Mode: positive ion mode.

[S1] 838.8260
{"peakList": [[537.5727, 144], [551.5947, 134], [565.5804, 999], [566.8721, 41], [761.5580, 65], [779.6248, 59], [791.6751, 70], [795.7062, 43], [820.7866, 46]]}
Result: Ion formula probably C53H108NO5+. This scan alone may not settle the call. (p = 0.81). Retention 1768 s.

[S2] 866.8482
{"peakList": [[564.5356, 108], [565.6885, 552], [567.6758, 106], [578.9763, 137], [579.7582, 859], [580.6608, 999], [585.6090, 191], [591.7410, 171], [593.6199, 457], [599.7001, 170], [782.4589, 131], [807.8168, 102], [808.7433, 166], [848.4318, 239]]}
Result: Ion formula probably C55H110NO5+. What was isolated is the M+2 isotope of that ion. Retention 1768 s.

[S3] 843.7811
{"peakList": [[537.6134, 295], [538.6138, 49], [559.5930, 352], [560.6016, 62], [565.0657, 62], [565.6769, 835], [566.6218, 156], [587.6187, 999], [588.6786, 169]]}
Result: Ion formula probably C53H104NaO5+. This ion alone may not settle the call. Retention 1769 s.

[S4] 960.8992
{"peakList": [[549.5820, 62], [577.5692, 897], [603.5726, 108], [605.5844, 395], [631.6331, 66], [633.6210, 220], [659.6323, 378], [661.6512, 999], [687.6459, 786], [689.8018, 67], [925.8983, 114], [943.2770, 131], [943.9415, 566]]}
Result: Likely formula C61H114O6 ([M+NH4]+, ion C61H118NO6+). Retention 1770 s.

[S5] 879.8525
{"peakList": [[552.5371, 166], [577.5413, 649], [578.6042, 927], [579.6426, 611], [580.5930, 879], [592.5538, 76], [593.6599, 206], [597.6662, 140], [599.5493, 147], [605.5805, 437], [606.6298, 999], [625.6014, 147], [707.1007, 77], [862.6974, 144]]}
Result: Ion formula probably C55H111N2O5+. This ion alone may not settle the call. Retention 1770 s.

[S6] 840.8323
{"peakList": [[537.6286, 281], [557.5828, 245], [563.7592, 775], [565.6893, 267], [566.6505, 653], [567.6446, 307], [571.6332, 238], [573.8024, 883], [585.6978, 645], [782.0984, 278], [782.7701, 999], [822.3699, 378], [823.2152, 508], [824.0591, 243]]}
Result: Ion formula probably C53H108NO5+. What was isolated is the M+2 isotope of that ion. Retention 1771 s.

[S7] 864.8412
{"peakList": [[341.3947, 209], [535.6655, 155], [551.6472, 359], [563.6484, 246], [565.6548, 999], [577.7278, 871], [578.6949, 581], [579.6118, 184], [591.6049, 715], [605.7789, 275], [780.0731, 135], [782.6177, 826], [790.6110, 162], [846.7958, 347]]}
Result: Ion formula probably C55H110NO5+. This scan alone may not settle the call. Retention 1772 s.

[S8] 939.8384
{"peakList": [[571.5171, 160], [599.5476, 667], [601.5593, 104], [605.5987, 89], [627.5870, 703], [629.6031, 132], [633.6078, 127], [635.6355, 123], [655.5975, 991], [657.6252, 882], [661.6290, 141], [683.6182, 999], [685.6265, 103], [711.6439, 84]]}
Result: Ion formula probably C61H111O6+. This scan alone may not settle the call. Retention 1776 s.

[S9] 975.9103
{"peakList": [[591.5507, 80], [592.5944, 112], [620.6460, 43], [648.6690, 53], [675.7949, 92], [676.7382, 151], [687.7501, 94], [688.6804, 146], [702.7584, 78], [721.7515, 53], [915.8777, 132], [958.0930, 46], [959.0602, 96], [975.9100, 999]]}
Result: Composition C61H119N2O6+; not identified further. This ion alone may not settle the call. Retention 1778 s.

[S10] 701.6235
{"peakList": [[109.1017, 44, "C8H13+"], [135.1176, 51, "C10H15+"], [147.1178, 74, "C11H15+"], [149.1334, 40, "C11H17+"], [161.1334, 81, "C12H17+"], [333.2783, 999, "C20H38NaO2+"], [369.3535, 251, "C27H45+"], [701.6240, 770, "precursor"]]}
Result: A weak lead: CE 20:1, C47H82O2, [M+Na]+. (p = 0.58). Retention 1779 s.

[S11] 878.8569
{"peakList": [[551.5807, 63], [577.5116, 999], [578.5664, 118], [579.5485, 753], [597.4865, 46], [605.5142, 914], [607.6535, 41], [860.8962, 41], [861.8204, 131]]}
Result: Ion formula probably C56H112NO5+. Much of the strong signal is not assigned to this ion. Retention 1781 s.

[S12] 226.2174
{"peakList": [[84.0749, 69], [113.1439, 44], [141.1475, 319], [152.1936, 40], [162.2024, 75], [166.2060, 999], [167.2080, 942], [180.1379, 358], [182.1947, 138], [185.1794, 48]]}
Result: Ion formula probably C14H28NO+. This scan alone may not settle the call. Much of the strong signal is not assigned to this ion. Retention 1782 s.

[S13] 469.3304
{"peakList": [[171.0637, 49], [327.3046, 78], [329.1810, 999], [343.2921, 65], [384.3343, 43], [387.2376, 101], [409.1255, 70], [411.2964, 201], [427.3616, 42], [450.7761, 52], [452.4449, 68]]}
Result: Ion formula probably C28H46NaO4+. This scan alone may not settle the call. Much of the strong signal is not assigned to this ion. Retention 1783 s.

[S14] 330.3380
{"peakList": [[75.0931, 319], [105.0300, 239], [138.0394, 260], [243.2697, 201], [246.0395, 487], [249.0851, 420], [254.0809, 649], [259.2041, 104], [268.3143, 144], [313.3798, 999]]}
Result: Likely formula C20H40O2 ([M+NH4]+, ion C20H44NO2+). Much of the strong signal is not assigned to this ion. Retention 1785 s.

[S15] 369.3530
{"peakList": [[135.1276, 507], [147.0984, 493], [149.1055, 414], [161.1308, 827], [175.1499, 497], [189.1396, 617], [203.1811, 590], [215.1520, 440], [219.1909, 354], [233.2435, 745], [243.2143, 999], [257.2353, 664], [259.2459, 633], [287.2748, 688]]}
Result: Composition C27H45+; not identified further. This scan alone may not settle the call. Much of the strong signal is not assigned to this ion. Retention 1786 s.

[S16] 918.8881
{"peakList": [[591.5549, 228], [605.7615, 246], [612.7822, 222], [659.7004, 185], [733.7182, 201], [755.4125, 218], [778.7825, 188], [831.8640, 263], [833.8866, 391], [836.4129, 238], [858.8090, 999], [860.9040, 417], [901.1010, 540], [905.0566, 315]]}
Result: Ion formula probably C59H116NO5+. Retention 1790 s.

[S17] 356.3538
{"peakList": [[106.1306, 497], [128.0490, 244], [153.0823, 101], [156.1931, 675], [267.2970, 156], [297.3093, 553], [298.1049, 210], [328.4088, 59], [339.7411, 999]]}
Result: Composition C22H46NO2+; not identified further. Retention 1793 s.

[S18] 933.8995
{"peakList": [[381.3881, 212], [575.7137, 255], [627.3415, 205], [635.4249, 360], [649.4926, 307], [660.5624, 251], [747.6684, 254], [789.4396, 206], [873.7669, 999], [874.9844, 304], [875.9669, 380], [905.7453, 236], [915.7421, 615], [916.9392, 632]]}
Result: Ion formula probably C59H117N2O5+. This ion alone may not settle the call. Retention 1794 s.

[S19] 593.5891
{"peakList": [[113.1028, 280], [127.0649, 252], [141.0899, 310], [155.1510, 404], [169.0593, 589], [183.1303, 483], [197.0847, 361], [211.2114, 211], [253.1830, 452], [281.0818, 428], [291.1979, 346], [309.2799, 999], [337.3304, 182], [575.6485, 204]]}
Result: Ion formula probably C39H77O3+. This scan alone may not settle the call. Much of the strong signal is not assigned to this ion. Retention 1796 s.

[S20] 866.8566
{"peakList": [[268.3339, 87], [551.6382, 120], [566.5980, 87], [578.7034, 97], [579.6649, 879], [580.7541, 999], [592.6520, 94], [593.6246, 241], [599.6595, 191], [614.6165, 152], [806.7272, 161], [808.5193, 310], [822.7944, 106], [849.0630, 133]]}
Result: Ion formula probably C55H112NO5+. This scan alone may not settle the call. Retention 1796 s.

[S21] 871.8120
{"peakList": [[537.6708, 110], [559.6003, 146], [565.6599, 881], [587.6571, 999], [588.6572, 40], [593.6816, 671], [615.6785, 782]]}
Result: Ion formula probably C55H108NaO5+. This ion alone may not settle the call. Retention 1797 s.

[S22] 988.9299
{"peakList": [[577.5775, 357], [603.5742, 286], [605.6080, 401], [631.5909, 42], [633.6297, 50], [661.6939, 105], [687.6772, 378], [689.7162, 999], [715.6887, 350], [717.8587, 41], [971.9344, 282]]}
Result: Ion formula probably C63H122NO6+. Retention 1798 s.

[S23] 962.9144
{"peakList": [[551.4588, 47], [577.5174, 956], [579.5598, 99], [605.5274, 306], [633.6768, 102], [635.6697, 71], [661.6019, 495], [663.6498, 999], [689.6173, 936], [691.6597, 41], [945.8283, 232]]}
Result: Composition C61H120NO6+; not identified further. Retention 1800 s.

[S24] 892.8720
{"peakList": [[268.3135, 59], [341.3225, 734, "C25H41+"], [342.3411, 317], [591.5559, 45], [605.5992, 712], [606.5974, 999], [810.5853, 44]]}
Result: Ion formula probably C57H114NO5+. Retention 1801 s.

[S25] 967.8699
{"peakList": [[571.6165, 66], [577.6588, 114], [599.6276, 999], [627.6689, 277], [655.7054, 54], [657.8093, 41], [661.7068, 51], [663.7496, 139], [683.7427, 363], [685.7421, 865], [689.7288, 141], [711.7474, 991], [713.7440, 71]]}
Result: Composition C61H116NaO6+; not identified further. This ion alone may not settle the call. Retention 1803 s.

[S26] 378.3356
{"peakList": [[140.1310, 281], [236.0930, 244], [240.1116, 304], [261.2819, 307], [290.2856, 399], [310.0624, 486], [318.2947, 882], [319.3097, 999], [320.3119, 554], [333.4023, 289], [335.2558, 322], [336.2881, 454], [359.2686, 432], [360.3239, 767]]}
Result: Composition C22H45NNaO2+; not identified further. This ion alone may not settle the call. Much of the strong signal is not assigned to this ion. Retention 1804 s.

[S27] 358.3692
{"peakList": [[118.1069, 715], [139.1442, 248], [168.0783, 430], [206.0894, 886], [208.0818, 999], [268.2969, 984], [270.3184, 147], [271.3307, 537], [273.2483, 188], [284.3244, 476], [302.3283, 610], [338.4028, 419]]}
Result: Ion formula probably C22H48NO2+. Retention 1805 s.

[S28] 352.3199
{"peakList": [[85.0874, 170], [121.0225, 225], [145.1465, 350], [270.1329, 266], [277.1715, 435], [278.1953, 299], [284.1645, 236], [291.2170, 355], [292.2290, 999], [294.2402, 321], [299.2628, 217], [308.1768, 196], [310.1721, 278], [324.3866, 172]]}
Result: Ion formula probably C20H43NNaO2+. This ion alone may not settle the call. Much of the strong signal is not assigned to this ion. Retention 1806 s.

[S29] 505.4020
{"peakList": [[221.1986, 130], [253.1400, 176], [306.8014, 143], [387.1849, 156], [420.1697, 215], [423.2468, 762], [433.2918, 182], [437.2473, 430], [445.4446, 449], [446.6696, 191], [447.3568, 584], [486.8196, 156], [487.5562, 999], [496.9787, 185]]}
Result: Ion formula probably C30H53N2O4+. This scan alone may not settle the call. Much of the strong signal is not assigned to this ion. Retention 1809 s.

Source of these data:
Species: Homo sapiens
Acquired on: LTQ Orbitrap Velos
Study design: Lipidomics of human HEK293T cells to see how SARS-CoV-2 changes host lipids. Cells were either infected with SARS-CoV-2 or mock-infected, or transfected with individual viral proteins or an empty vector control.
Strain: HEK293T
Material: cells
Time: 48 h
Treatment: viral protein NSP7 plasmid
Dataset: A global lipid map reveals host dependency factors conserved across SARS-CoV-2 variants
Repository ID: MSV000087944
